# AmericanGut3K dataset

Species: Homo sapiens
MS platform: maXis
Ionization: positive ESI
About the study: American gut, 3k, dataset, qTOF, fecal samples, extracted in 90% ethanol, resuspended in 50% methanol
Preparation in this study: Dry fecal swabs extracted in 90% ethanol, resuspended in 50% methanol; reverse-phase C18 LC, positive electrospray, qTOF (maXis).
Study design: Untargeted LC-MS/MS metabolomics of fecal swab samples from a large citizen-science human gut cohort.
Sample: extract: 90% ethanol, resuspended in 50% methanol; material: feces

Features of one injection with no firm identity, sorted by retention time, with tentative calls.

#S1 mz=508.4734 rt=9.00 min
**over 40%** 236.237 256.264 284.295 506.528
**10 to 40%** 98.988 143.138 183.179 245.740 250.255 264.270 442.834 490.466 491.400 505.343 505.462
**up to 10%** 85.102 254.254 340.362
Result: A weak lead: Cer 32:2;O2, C32H61NO3, [M+H]+. Confidence 0.58.
Peak assignments: 85.102: C6H13+ | 236.237: C16H30N+ | 256.264: C16H34NO+ | 264.270: C18H34N+ | 284.295: C18H38NO+

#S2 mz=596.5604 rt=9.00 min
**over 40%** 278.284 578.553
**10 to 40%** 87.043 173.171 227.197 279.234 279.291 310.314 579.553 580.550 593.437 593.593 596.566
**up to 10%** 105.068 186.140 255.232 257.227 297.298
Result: The ion is C37H74NO4+.

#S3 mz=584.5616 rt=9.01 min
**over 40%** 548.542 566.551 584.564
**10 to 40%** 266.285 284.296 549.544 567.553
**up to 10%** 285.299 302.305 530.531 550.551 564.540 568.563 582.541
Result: A weak lead: Cer 36:0;O3, C36H73NO4, [M+H]+. Confidence 0.94.
Peak assignments: 266.285: C18H36N+ | 284.296: C18H38NO+ | 302.305: C18H40NO2+ | 530.531: C36H68NO+ loss of 3 H2O | 548.542: C36H70NO2+ loss of 2 H2O | 566.551: C36H72NO3+ loss of H2O | 584.564: precursor
